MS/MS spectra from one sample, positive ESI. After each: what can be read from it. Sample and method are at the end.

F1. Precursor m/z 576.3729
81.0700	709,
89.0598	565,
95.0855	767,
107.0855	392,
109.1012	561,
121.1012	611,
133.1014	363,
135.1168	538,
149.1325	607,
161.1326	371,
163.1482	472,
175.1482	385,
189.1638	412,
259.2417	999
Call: Tentative composition C29H54NO10+. Confidence 0.81. tR 7.0 min.
Annotated peaks: 259.2417: C19H31+; 189.1638: C14H21+; 175.1482: C13H19+; 163.1482: C12H19+; 161.1326: C12H17+; 149.1325: C11H17+; 135.1168: C10H15+; 133.1014: C10H13+; 121.1012: C9H13+; 109.1012: C8H13+; 107.0855: C8H11+; 95.0855: C7H11+; 89.0598: C4H9O2+; 81.0700: C6H9+

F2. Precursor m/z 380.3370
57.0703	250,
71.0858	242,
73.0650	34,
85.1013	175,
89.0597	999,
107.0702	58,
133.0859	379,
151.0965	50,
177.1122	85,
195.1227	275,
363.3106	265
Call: [M+NH4]+ of C20H42O5; probably 3,6,9,12-Tetraoxatetracosan-1-ol, CCCCCCCCCCCCOCCOCCOCCOCCO or a near isomer. Class: Organooxygen compounds. Confidence 0.80. tR 7.0 min.
Chance of each structure for C20H42O5 [M+NH4]+: 80% 3,6,9,12-Tetraoxatetracosan-1-ol, CCCCCCCCCCCCOCCOCCOCCOCCO; 5% 2-[2-[2-[2-(5-methylundecoxy)ethoxy]ethoxy]ethoxy]ethanol, CCCCCCC(C)CCCCOCCOCCOCCOCCO; 15% not listed
Annotated peaks: 363.3106: C20H43O5+ (NH3 lost); 195.1227: C8H19O5+; 151.0965: C6H15O4+; 107.0702: C4H11O3+; 85.1013: C6H13+; 71.0858: C5H11+; 57.0703: C4H9+

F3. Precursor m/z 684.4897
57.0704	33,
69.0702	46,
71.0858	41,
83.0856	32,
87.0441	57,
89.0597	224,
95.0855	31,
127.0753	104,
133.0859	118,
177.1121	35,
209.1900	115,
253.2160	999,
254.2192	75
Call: Low-mass fragments fit 133.0859 C6H13O3+, 127.0753 C7H11O2+, 89.0597 C4H9O2+, 87.0441 C4H7O2+. Possible markers: 89.0597 (polyethylene glycol unit). Candidate ion formulas, none certain: C34H70NO12+, score 0.47. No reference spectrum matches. tR 7.0 min.

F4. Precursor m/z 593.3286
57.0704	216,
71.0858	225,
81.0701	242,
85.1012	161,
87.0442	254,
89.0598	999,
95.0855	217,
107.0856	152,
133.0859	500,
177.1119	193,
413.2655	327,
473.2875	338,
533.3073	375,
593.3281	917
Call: Precursor loses C2H4O2 to 533.3073, C6H12O6 to 413.2655. Low-mass fragments fit 133.0859 C6H13O3+, 107.0856 C8H11+, 95.0855 C7H11+, 89.0598 C4H9O2+, 87.0442 C4H7O2+, 85.1012 C6H13+, 81.0701 C6H9+, 71.0858 C5H11+, 57.0704 C4H9+. Possible markers: 133.0859 (polyethylene glycol unit), 89.0598 (polyethylene glycol unit). Candidate ion formulas, none certain: C30H50NaO10+, score 0.22. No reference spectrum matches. tR 7.0 min.

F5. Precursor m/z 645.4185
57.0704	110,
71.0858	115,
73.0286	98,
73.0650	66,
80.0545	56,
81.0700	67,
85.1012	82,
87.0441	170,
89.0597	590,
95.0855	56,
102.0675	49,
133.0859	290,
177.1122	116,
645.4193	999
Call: Low-mass fragments fit 133.0859 C6H13O3+, 95.0855 C7H11+, 89.0597 C4H9O2+, 87.0441 C4H7O2+, 85.1012 C6H13+, 81.0700 C6H9+, 73.0650 C4H9O+, 73.0286 C3H5O2+, 71.0858 C5H11+, 57.0704 C4H9+. Possible markers: 133.0859 (polyethylene glycol unit), 89.0597 (polyethylene glycol unit). Candidate ion formulas, none certain: C34H61O11+, score 0.22. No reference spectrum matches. tR 7.0 min.

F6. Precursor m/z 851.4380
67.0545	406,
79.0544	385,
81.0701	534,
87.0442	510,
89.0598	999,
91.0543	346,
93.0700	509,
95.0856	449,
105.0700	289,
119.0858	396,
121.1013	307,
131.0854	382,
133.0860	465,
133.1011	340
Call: Low-mass fragments fit 133.1011 C10H13+, 133.0860 C6H13O3+, 131.0854 C10H11+, 121.1013 C9H13+, 119.0858 C9H11+, 105.0700 C8H9+, 95.0856 C7H11+, 93.0700 C7H9+, 91.0543 C7H7+, 89.0598 C4H9O2+, 87.0442 C4H7O2+, 81.0701 C6H9+, 79.0544 C6H7+, 67.0545 C5H7+. Possible markers: 133.0860 (polyethylene glycol unit), 91.0543 (benzyl or tropylium), 89.0598 (polyethylene glycol unit). No formula scored well. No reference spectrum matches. tR 7.1 min.

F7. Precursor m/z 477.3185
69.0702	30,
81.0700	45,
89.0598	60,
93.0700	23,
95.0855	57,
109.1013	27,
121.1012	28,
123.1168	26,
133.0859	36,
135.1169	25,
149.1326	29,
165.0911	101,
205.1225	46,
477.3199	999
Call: Low-mass fragments fit 149.1326 C11H17+, 135.1169 C10H15+, 133.0859 C6H13O3+, 123.1168 C9H15+, 121.1012 C9H13+, 109.1013 C8H13+, 95.0855 C7H11+, 93.0700 C7H9+, 89.0598 C4H9O2+, 81.0700 C6H9+, 69.0702 C5H9+. Possible markers: 133.0859 (polyethylene glycol unit), 89.0598 (polyethylene glycol unit). Candidate ion formulas, none certain: C26H46NaO6+, score 0.20; C28H45O6+, score 0.13. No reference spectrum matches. tR 7.0 min.

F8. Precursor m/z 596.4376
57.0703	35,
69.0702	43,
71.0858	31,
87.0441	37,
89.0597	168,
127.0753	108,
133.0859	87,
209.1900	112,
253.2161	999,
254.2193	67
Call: Ion C30H62NO10+, likely [M+NH4]+ of C30H58O10; structure open. Confidence 0.81. tR 7.0 min.
Chance of each structure for C30H58O10 [M+NH4]+: 10% CCCCCCCCCCCC=CC(=O)OCCOCCOCCOCCOCCOCCOCCOCCO (in silico); 90% not listed
Annotated peaks: 253.2161: C16H29O2+; 209.1900: C14H25O+; 133.0859: C6H13O3+; 127.0753: C7H11O2+; 89.0597: C4H9O2+; 69.0702: C5H9+

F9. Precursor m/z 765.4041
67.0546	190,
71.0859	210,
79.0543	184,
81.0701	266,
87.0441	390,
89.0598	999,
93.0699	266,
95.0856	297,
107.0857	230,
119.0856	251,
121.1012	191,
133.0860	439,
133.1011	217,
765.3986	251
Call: Low-mass fragments fit 133.1011 C10H13+, 133.0860 C6H13O3+, 121.1012 C9H13+, 119.0856 C9H11+, 107.0857 C8H11+, 95.0856 C7H11+, 93.0699 C7H9+, 89.0598 C4H9O2+, 87.0441 C4H7O2+, 81.0701 C6H9+, 79.0543 C6H7+, 71.0859 C5H11+, 67.0546 C5H7+. Possible markers: 133.0860 (polyethylene glycol unit), 89.0598 (polyethylene glycol unit). No formula scored well. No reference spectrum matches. tR 7.1 min.

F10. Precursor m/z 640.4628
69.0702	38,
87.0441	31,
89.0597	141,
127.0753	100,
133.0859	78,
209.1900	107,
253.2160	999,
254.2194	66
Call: Tentative composition C32H66NO11+. This ion alone may not settle the call. Confidence 0.57. tR 7.0 min.
Annotated peaks: 253.2160: C16H29O2+; 209.1900: C14H25O+; 133.0859: C6H13O3+; 127.0753: C7H11O2+; 89.0597: C4H9O2+

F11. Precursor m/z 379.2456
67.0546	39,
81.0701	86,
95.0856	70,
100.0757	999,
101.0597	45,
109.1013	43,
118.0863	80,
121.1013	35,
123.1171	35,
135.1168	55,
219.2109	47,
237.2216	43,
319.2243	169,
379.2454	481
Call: Tentative composition C20H36NaO5+. This scan alone may not settle the call. Much of the strong signal is not assigned to this ion. tR 7.1 min.

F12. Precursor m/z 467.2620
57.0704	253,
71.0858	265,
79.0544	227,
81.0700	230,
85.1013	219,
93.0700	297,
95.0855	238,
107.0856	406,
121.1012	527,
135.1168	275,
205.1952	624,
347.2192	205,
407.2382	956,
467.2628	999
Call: Ion C23H40NaO8+, likely [M+Na]+ of C23H40O8; structure open. Confidence 0.77. tR 7.0 min.
Annotated peaks: 467.2628: precursor; 407.2382: C21H36NaO6+ (C2H4O2 lost); 347.2192: C19H32NaO4+; 205.1952: C15H25+; 135.1168: C10H15+; 121.1012: C9H13+; 107.0856: C8H11+; 95.0855: C7H11+; 93.0700: C7H9+; 85.1013: C6H13+; 81.0700: C6H9+; 79.0544: C6H7+; 71.0858: C5H11+; 57.0704: C4H9+

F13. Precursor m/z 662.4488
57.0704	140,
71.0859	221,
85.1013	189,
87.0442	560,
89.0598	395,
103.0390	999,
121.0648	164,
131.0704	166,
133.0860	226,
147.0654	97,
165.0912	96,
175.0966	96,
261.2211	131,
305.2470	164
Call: Low-mass fragments fit 133.0860 C6H13O3+, 131.0704 C6H11O3+, 121.0648 C8H9O+, 103.0390 C4H7O3+, 89.0598 C4H9O2+, 87.0442 C4H7O2+, 85.1013 C6H13+, 71.0859 C5H11+, 57.0704 C4H9+. Possible markers: 133.0860 (polyethylene glycol unit), 89.0598 (polyethylene glycol unit). Candidate ion formulas, none certain: C34H64NO11+, score 0.23. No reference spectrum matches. tR 7.0 min.

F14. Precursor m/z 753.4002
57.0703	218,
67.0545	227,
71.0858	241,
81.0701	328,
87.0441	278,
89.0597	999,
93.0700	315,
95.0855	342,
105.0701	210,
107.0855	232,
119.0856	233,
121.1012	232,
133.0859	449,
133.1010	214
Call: Low-mass fragments fit 133.1010 C10H13+, 133.0859 C6H13O3+, 121.1012 C9H13+, 119.0856 C9H11+, 107.0855 C8H11+, 105.0701 C8H9+, 95.0855 C7H11+, 93.0700 C7H9+, 89.0597 C4H9O2+, 87.0441 C4H7O2+, 81.0701 C6H9+, 71.0858 C5H11+, 67.0545 C5H7+, 57.0703 C4H9+. Possible markers: 133.0859 (polyethylene glycol unit), 89.0597 (polyethylene glycol unit). No formula scored well. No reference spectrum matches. tR 7.0 min.

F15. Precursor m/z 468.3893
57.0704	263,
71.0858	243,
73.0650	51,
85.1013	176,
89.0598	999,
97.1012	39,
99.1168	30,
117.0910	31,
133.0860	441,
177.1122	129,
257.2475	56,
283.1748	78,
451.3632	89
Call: [M+NH4]+ of C24H50O7; a weak lead is Hexaethylene glycol monododecyl ether, CCCCCCCCCCCCOCCOCCOCCOCCOCCOCCO or something close to it. Class: Organooxygen compounds. Confidence 0.57. tR 7.0 min.
Chance of each structure for C24H50O7 [M+NH4]+: 57% Hexaethylene glycol monododecyl ether, CCCCCCCCCCCCOCCOCCOCCOCCOCCOCCO; 43% not listed
Annotated peaks: 451.3632: C24H51O7+ (NH3 lost); 283.1748: C12H27O7+; 257.2475: C16H33O2+; 85.1013: C6H13+; 73.0650: C4H9O+; 71.0858: C5H11+; 57.0704: C4H9+

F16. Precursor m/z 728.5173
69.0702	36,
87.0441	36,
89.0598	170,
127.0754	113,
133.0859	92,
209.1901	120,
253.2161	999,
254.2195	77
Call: Low-mass fragments fit 133.0859 C6H13O3+, 127.0754 C7H11O2+, 89.0598 C4H9O2+. Possible markers: 89.0598 (polyethylene glycol unit). No formula scored well. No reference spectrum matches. tR 7.0 min.

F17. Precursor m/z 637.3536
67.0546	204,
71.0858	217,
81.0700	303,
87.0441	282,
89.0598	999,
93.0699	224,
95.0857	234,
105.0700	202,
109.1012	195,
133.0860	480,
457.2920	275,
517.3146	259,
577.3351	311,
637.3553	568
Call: Precursor loses C2H4O2 to 577.3351, C6H12O6 to 457.2920. Low-mass fragments fit 133.0860 C6H13O3+, 109.1012 C8H13+, 105.0700 C8H9+, 95.0857 C7H11+, 93.0699 C7H9+, 89.0598 C4H9O2+, 87.0441 C4H7O2+, 81.0700 C6H9+, 71.0858 C5H11+, 67.0546 C5H7+. Possible markers: 133.0860 (polyethylene glycol unit), 89.0598 (polyethylene glycol unit). Candidate ion formulas, none certain: C29H53N2O13+, score 0.14. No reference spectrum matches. tR 7.1 min.

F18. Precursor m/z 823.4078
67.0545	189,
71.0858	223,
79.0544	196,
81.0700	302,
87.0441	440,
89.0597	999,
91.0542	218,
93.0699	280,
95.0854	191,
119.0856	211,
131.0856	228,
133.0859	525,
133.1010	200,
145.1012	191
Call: Low-mass fragments fit 145.1012 C11H13+, 133.1010 C10H13+, 133.0859 C6H13O3+, 131.0856 C10H11+, 119.0856 C9H11+, 95.0854 C7H11+, 93.0699 C7H9+, 91.0542 C7H7+, 89.0597 C4H9O2+, 87.0441 C4H7O2+, 81.0700 C6H9+, 79.0544 C6H7+, 71.0858 C5H11+, 67.0545 C5H7+. Possible markers: 133.0859 (polyethylene glycol unit), 91.0542 (benzyl or tropylium), 89.0597 (polyethylene glycol unit). No formula scored well. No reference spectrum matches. tR 6.9 min.

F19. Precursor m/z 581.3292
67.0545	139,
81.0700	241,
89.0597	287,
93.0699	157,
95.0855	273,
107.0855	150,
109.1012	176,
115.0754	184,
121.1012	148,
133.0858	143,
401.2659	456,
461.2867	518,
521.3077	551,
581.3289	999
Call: Tentative composition C29H50NaO10+. This ion alone may not settle the call. Confidence 0.76. tR 7.0 min.
Annotated peaks: 581.3289: precursor; 521.3077: C27H46NaO8+ (C2H4O2 lost); 461.2867: C25H42NaO6+; 401.2659: C23H38NaO4+; 133.0858: C6H13O3+; 121.1012: C9H13+; 115.0754: C6H11O2+; 109.1012: C8H13+; 107.0855: C8H11+; 95.0855: C7H11+; 93.0699: C7H9+; 89.0597: C4H9O2+; 81.0700: C6H9+; 67.0545: C5H7+

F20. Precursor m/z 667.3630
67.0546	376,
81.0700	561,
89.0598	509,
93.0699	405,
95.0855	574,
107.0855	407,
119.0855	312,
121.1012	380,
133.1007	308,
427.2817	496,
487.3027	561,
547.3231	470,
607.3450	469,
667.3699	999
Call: Low-mass fragments fit 133.1007 C10H13+, 121.1012 C9H13+, 119.0855 C9H11+, 107.0855 C8H11+, 95.0855 C7H11+, 93.0699 C7H9+, 89.0598 C4H9O2+, 81.0700 C6H9+, 67.0546 C5H7+. Possible markers: 89.0598 (polyethylene glycol unit). Candidate ion formulas, none certain: C30H55N2O14+, score 0.10. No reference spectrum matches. tR 7.0 min.

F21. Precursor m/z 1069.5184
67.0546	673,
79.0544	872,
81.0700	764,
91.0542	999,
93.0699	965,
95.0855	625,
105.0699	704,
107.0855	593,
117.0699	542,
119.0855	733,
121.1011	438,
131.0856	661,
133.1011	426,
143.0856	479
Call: Ion C51H82NaO22+, likely [M+Na]+ of C51H82O22; structure open. This ion alone may not settle the call. Confidence 0.71. tR 7.1 min.
Annotated peaks: 143.0856: C11H11+; 133.1011: C10H13+; 131.0856: C10H11+; 121.1011: C9H13+; 119.0855: C9H11+; 117.0699: C9H9+; 107.0855: C8H11+; 105.0699: C8H9+; 95.0855: C7H11+; 93.0699: C7H9+; 91.0542: C7H7+; 81.0700: C6H9+; 79.0544: C6H7+; 67.0546: C5H7+

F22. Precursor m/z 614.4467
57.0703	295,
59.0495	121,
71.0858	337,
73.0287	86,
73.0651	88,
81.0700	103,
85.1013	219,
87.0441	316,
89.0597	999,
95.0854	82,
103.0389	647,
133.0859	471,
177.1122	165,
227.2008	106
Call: [M+NH4]+ of C30H60O11; probably CCCCCCCCCCCCOCCOCCOCCOCCOCCOCCOCCOCCOCC(=O)O or a near isomer. Class: Carboxylic acids and derivatives. Confidence 0.70. tR 6.9 min.
Chance of each structure for C30H60O11 [M+NH4]+: 70% CCCCCCCCCCCCOCCOCCOCCOCCOCCOCCOCCOCCOCC(=O)O; 30% not listed
Annotated peaks: 227.2008: C14H27O2+; 177.1122: C8H17O4+; 133.0859: C6H13O3+; 103.0389: C4H7O3+; 95.0854: C7H11+; 89.0597: C4H9O2+; 87.0441: C4H7O2+; 85.1013: C6H13+; 81.0700: C6H9+; 73.0651: C4H9O+; 73.0287: C3H5O2+; 71.0858: C5H11+; 59.0495: C3H7O+; 57.0703: C4H9+

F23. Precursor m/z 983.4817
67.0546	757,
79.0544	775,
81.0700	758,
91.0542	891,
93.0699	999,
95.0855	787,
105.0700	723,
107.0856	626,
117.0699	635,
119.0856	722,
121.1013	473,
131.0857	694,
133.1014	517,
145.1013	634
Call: Low-mass fragments fit 145.1013 C11H13+, 133.1014 C10H13+, 131.0857 C10H11+, 121.1013 C9H13+, 119.0856 C9H11+, 117.0699 C9H9+, 107.0856 C8H11+, 105.0700 C8H9+, 95.0855 C7H11+, 93.0699 C7H9+, 91.0542 C7H7+, 81.0700 C6H9+, 79.0544 C6H7+, 67.0546 C5H7+. Possible markers: 91.0542 (benzyl or tropylium). No formula scored well. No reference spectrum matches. tR 7.0 min.

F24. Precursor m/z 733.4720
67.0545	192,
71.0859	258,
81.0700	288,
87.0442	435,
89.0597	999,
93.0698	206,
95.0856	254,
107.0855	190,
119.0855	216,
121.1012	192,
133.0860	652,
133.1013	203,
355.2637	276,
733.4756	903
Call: Candidate ion formulas, none certain: C38H69O13+, score 0.59. If right, neutral C38H68O13, [M+H]+. If C38H69O13+: fragments: 355.2637 C24H35O2+, 133.1013 C10H13+, 133.0860 C6H13O3+, 121.1012 C9H13+, 119.0855 C9H11+, 107.0855 C8H11+, 95.0856 C7H11+, 93.0698 C7H9+, 89.0597 C4H9O2+, 87.0442 C4H7O2+, 81.0700 C6H9+, 71.0859 C5H11+, 67.0545 C5H7+. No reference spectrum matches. tR 7.0 min.

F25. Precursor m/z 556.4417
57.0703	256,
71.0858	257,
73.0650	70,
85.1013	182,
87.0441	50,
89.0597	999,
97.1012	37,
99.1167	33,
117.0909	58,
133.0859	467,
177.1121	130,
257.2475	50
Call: [M+NH4]+ of C28H58O9; probably Octaethylene glycol monododecyl ether, CCCCCCCCCCCCOCCOCCOCCOCCOCCOCCOCCOCCO or a near isomer. Class: Organooxygen compounds. Confidence 0.74. tR 6.9 min.
Chance of each structure for C28H58O9 [M+NH4]+: 74% Octaethylene glycol monododecyl ether, CCCCCCCCCCCCOCCOCCOCCOCCOCCOCCOCCOCCO; 26% not listed
Annotated peaks: 257.2475: C16H33O2+; 177.1121: C8H17O4+; 133.0859: C6H13O3+; 117.0909: C6H13O2+; 89.0597: C4H9O2+; 87.0441: C4H7O2+; 85.1013: C6H13+; 73.0650: C4H9O+; 71.0858: C5H11+; 57.0703: C4H9+

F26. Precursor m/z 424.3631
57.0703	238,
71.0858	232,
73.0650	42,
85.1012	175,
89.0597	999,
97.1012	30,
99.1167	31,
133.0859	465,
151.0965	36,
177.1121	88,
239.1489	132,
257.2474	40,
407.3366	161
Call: [M+NH4]+ of C22H46O6; a weak lead is Laureth-5, CCCCCCCCCCCCOCCOCCOCCOCCOCCO or something close to it. Class: Organooxygen compounds. Confidence 0.69. tR 7.0 min.
Chance of each structure for C22H46O6 [M+NH4]+: 69% Laureth-5, CCCCCCCCCCCCOCCOCCOCCOCCOCCO; 7% CCCCCC(C)CCCCCOCCOCCOCCOCCOCCO; 6% CCCCCCCCC(C)CCOCCOCCOCCOCCOCCO; 3% CCCCCCC(C)CCCCOCCOCCOCCOCCOCCO; 15% not listed
Annotated peaks: 407.3366: C22H47O6+ (NH3 lost); 239.1489: C10H23O6+; 85.1012: C6H13+; 73.0650: C4H9O+; 71.0858: C5H11+; 57.0703: C4H9+

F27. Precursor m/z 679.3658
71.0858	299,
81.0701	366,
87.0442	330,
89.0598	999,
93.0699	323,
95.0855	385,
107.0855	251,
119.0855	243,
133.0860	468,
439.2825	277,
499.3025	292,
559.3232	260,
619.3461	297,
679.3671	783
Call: Precursor loses C2H4O2 to 619.3461, C6H12O6 to 499.3025. Low-mass fragments fit 133.0860 C6H13O3+, 119.0855 C9H11+, 107.0855 C8H11+, 95.0855 C7H11+, 93.0699 C7H9+, 89.0598 C4H9O2+, 87.0442 C4H7O2+, 81.0701 C6H9+, 71.0858 C5H11+. Possible markers: 133.0860 (polyethylene glycol unit), 89.0598 (polyethylene glycol unit). Candidate ion formulas, none certain: C31H55N2O14+, score 0.14. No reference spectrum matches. tR 7.0 min.

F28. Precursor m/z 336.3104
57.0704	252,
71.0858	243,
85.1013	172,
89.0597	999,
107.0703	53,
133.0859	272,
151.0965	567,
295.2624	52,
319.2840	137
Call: [M+NH4]+ of C18H38O4; probably Triethylene Glycol Monododecyl Ether, CCCCCCCCCCCCOCCOCCOCCO or a near isomer. Class: Organooxygen compounds. Confidence 0.71. tR 7.0 min.
Chance of each structure for C18H38O4 [M+NH4]+: 71% Triethylene Glycol Monododecyl Ether, CCCCCCCCCCCCOCCOCCOCCO; 6% 2-[2-[2-(10-methylundecoxy)ethoxy]ethoxy]ethanol, CC(C)CCCCCCCCCOCCOCCOCCO; 5% 2-[2-[2-(3-methylundecoxy)ethoxy]ethoxy]ethanol, CCCCCCCCC(C)CCOCCOCCOCCO; 4% 2-[2-[2-(9-methylundecoxy)ethoxy]ethoxy]ethanol, CCC(C)CCCCCCCCOCCOCCOCCO; 3% 2-[2-[2-(5-methylundecoxy)ethoxy]ethoxy]ethanol, CCCCCCC(C)CCCCOCCOCCOCCO; 11% not listed
Annotated peaks: 319.2840: C18H39O4+ (NH3 lost); 151.0965: C6H15O4+; 107.0703: C4H11O3+; 85.1013: C6H13+; 71.0858: C5H11+; 57.0704: C4H9+

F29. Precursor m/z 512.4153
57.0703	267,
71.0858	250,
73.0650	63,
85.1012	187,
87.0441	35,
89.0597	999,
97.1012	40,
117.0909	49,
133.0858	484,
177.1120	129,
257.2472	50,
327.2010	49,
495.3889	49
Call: [M+NH4]+ of C26H54O8; a weak lead is Dodecylheptaglycol, CCCCCCCCCCCCOCCOCCOCCOCCOCCOCCOCCO or something close to it. Class: Organooxygen compounds. Confidence 0.54. tR 6.9 min.
Chance of each structure for C26H54O8 [M+NH4]+: 54% Dodecylheptaglycol, CCCCCCCCCCCCOCCOCCOCCOCCOCCOCCOCCO; 46% not listed
Annotated peaks: 495.3889: C26H55O8+ (NH3 lost); 327.2010: C14H31O8+; 257.2472: C16H33O2+; 177.1120: C8H17O4+; 133.0858: C6H13O3+; 117.0909: C6H13O2+; 97.1012: C7H13+; 89.0597: C4H9O2+; 85.1012: C6H13+; 73.0650: C4H9O+; 71.0858: C5H11+; 57.0703: C4H9+

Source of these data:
Source: Homo sapiens
Acquired on: Q Exactive
Study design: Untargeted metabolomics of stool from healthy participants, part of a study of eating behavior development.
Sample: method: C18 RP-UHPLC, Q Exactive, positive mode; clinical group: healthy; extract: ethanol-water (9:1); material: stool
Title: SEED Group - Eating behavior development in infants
